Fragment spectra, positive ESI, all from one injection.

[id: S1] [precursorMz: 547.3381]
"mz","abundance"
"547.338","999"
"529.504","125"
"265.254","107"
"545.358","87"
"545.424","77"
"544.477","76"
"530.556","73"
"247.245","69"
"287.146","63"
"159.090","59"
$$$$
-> No annotation. RT 682 s.

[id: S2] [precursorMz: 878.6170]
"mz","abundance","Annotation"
"264.267","999","C18H34N+"
"536.498","505","C34H66NO3+"
"860.602","306","C46H86NO13+ (loss of H2O)"
"554.518","262","C34H68NO4+"
"265.274","254",""
"252.273","225",""
"518.501","223",""
"861.617","214",""
"537.512","140",""
"556.527","131","C34H70NO4+"
$$$$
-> A weak lead: Hex2Cer 34:1;O3, C46H87NO14, [M+H]+. RT 708 s.

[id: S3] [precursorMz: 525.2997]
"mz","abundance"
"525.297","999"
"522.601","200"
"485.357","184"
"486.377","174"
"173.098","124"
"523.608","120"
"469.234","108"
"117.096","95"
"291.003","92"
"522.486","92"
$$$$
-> Precursor loses C4H8 to 469.234. RT 709 s.

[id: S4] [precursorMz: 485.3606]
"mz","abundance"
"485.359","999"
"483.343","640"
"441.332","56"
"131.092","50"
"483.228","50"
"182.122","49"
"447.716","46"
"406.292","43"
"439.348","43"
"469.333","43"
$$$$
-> Best ion formula, uncertain: C29H50NaO4+. Another ion of the same compound would help confirm this. RT 725 s.

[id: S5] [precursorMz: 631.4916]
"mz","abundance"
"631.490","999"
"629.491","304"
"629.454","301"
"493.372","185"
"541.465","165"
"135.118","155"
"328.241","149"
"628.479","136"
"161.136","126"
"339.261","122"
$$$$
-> Low-mass fragments fit 135.118 C10H15+. RT 734 s.

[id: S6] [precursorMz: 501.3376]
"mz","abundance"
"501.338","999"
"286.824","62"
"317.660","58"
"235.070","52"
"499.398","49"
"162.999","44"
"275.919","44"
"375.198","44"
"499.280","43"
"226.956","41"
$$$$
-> Best ion formula, uncertain: C32H46NaO3+. Another ion of the same compound would help confirm this. RT 736 s.

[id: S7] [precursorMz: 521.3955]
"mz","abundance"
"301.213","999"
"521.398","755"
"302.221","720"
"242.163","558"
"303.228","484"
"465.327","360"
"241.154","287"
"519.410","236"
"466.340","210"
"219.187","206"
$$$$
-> Tentative formulas, best first: C30H53N2O5+ (74% of fragment height). RT 739 s.

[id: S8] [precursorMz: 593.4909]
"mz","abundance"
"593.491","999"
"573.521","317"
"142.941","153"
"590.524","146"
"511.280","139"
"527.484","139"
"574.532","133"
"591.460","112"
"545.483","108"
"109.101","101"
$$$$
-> Precursor loses CH4S to 545.483. RT 764 s.

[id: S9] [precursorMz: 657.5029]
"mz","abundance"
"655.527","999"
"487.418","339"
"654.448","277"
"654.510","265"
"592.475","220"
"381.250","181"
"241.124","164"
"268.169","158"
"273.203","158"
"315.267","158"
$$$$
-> Best ion formula, uncertain: C39H70NaO6+. Another ion of the same compound would help confirm this. RT 768 s.

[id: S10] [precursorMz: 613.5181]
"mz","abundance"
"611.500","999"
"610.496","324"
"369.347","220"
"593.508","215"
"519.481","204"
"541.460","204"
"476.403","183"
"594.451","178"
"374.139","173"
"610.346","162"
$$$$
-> Precursor loses HF to 593.508. RT 785 s.

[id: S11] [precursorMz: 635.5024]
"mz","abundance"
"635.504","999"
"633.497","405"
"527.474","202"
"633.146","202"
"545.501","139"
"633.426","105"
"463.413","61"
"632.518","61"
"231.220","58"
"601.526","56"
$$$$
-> Unknown. RT 788 s.

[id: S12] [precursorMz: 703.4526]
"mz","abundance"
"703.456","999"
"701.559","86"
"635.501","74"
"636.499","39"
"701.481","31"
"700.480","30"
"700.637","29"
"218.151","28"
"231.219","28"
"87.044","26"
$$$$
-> Low-mass fragments fit 87.044 C4H7O2+. RT 794 s.

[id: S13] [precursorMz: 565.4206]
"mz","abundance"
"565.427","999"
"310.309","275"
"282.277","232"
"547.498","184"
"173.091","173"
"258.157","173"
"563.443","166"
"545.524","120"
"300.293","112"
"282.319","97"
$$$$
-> Unknown. RT 798 s.

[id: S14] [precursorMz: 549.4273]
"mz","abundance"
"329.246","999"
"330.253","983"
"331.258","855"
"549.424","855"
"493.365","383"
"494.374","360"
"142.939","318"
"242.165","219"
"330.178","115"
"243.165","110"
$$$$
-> Tentative formulas, best first: C32H57N2O5+ (68% of fragment height). Precursor loses C4H8 to 493.365. RT 823 s.

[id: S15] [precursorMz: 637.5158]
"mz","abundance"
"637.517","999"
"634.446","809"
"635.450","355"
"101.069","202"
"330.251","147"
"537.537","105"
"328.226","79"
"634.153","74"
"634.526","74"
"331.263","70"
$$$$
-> Best ion formula, uncertain: C40H70NaO4+. Another ion of the same compound would help confirm this. RT 868 s.

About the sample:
Source: Mus musculus
Mass spectrometer: maXis
Run details: extract: ethanol-water (9:1); treatment: high-fat diet; health: FVB NASH driven HCC, CD8ko; genotype: Cd8a knockout; strain: B6; antibiotics: none; time: 6 months; method: reverse phase C18, ESI positive, maXis Impact HD; material: feces
Project: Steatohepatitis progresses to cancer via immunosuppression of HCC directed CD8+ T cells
